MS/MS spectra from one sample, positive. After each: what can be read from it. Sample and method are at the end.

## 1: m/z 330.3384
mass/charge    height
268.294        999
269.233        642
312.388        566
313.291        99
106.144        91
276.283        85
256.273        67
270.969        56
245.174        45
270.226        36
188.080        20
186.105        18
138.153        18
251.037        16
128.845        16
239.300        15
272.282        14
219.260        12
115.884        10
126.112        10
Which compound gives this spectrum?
Best ion formula, uncertain: C20H44NO2+. Some main peaks are unassigned, so the spectrum may be mixed. Observed at 14.6 min.

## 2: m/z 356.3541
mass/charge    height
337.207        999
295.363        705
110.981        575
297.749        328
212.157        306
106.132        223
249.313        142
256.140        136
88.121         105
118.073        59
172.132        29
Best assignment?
Best ion formula, uncertain: C22H46NO2+. Some main peaks are unassigned, so the spectrum may be mixed. Observed at 14.8 min.

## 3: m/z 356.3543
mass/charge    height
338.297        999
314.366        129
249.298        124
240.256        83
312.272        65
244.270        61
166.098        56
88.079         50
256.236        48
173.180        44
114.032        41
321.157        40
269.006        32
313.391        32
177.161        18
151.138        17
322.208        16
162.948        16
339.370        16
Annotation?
Best ion formula, uncertain: C22H46NO2+. Some main peaks are unassigned, so the spectrum may be mixed. Observed at 14.3 min.

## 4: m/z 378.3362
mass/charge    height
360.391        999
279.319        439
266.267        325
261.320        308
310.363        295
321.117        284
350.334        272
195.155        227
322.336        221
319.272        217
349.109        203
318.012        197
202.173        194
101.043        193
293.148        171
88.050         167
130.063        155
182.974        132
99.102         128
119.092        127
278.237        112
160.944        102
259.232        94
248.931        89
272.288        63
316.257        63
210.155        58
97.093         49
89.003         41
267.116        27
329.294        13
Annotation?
Composition C22H45NNaO2+; not identified further. This ion alone may not settle the call. Some main peaks are unassigned, so the spectrum may be mixed. Observed at 14.5 min.

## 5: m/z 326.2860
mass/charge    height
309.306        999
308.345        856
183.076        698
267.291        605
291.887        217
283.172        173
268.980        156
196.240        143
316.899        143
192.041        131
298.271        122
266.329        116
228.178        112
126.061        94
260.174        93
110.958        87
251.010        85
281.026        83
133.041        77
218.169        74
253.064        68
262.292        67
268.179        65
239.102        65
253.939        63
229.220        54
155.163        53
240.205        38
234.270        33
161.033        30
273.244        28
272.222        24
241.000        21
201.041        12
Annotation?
Best ion formula, uncertain: C23H36N+. A better scan would help confirm this. Some main peaks are unassigned, so the spectrum may be mixed. Observed at 14.2 min.

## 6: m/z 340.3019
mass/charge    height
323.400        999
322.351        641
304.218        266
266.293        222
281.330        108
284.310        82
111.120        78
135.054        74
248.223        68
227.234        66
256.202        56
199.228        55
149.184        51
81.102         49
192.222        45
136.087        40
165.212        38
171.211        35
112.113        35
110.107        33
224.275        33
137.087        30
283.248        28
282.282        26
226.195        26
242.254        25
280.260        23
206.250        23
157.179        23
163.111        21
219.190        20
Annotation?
Best ion formula, uncertain: C24H38N+. A better scan would help confirm this. Some main peaks are unassigned, so the spectrum may be mixed. Observed at 14.3 min.

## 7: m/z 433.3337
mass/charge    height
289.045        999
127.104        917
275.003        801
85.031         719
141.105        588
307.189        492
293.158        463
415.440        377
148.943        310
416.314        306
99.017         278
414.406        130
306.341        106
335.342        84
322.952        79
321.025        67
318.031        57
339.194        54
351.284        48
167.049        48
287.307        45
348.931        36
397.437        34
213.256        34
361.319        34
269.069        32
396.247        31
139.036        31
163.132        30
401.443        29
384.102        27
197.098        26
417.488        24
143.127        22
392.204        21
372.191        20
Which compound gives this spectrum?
Best ion formula, uncertain: C27H45O4+. A better scan would help confirm this. Some main peaks are unassigned, so the spectrum may be mixed. Observed at 14.6 min.

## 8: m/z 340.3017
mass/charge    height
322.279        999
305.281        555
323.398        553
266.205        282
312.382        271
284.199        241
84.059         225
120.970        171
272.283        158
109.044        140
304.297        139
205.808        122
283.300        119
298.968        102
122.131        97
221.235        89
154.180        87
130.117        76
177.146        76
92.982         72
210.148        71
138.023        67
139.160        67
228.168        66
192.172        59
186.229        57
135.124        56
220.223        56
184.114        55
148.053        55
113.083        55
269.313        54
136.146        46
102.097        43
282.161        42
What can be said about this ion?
Composition C24H38N+; not identified further. A better scan would help confirm this. Some main peaks are unassigned, so the spectrum may be mixed. Observed at 14.8 min.

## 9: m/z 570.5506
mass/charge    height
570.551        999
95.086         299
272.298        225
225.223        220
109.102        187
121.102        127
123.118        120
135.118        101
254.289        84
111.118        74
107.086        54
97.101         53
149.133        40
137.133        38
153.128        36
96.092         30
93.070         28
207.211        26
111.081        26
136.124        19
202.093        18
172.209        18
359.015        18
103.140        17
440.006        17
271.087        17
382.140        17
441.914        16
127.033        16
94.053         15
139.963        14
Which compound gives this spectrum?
By mass alone: 153.128 C10H17O+, 149.133 C11H17+, 135.118 C10H15+, 123.118 C9H15+, 121.102 C9H13+, 111.118 C8H15+, 111.081 C7H11O+, 109.102 C8H13+, 107.086 C8H11+, 97.101 C7H13+, 95.086 C7H11+, 93.070 C7H9+. No formula scored well. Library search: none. Observed at 14.4 min.

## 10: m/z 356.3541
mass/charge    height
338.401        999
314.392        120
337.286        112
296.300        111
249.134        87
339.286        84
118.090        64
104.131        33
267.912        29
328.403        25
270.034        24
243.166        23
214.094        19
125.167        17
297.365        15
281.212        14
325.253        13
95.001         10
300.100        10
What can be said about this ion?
Composition C22H46NO2+; not identified further. Some main peaks are unassigned, so the spectrum may be mixed. Observed at 14.6 min.

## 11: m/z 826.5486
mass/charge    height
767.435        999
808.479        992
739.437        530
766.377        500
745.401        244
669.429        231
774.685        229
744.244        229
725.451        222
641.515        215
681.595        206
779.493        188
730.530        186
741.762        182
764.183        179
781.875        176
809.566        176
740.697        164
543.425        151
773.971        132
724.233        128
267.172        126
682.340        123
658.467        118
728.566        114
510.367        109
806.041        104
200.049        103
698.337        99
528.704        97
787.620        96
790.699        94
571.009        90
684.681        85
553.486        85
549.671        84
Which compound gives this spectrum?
Best ion formula, uncertain: C41H81NO13P+. This ion alone may not settle the call. Some main peaks are unassigned, so the spectrum may be mixed. Observed at 14.8 min.

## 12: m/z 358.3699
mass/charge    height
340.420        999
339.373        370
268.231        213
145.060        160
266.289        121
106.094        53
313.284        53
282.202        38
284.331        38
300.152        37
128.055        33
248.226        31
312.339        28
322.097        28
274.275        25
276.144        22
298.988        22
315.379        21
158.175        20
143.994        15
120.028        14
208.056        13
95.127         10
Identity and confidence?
Best ion formula, uncertain: C22H48NO2+. Observed at 14.8 min.

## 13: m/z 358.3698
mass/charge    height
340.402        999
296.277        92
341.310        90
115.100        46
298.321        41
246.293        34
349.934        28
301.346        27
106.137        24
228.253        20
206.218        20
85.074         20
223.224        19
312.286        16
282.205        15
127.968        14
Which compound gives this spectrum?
Best ion formula, uncertain: C22H48NO2+. Observed at 14.5 min.

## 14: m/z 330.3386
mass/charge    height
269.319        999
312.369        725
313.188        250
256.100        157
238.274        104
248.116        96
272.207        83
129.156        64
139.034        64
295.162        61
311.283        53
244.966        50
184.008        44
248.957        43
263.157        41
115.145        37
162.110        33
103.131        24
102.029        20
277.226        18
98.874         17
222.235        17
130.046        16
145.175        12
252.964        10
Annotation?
Best ion formula, uncertain: C20H44NO2+. Some main peaks are unassigned, so the spectrum may be mixed. Observed at 14.3 min.

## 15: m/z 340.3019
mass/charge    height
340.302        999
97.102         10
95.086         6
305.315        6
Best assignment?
Best ion formula, uncertain: C24H38N+. A better scan would help confirm this. Estimated probability 0.80. Observed at 14.3 min.
Annotated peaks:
- 95.086 C7H11+
- 97.102 C7H13+
- 340.302 C24H38N+ precursor

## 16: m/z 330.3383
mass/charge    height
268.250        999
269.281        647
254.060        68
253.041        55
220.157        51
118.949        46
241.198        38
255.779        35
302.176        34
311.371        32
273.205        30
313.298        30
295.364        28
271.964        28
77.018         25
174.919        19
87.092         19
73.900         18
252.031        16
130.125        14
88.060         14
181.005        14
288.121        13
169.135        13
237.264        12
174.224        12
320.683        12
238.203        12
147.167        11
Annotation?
Best ion formula, uncertain: C20H44NO2+. Some main peaks are unassigned, so the spectrum may be mixed. Observed at 14.8 min.

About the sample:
Organism: Homo sapiens
Instrument: LTQ Orbitrap Velos
Strain: HEK293T
Time: 48 h
Treatment: GFP plasmid
Material: cells
Data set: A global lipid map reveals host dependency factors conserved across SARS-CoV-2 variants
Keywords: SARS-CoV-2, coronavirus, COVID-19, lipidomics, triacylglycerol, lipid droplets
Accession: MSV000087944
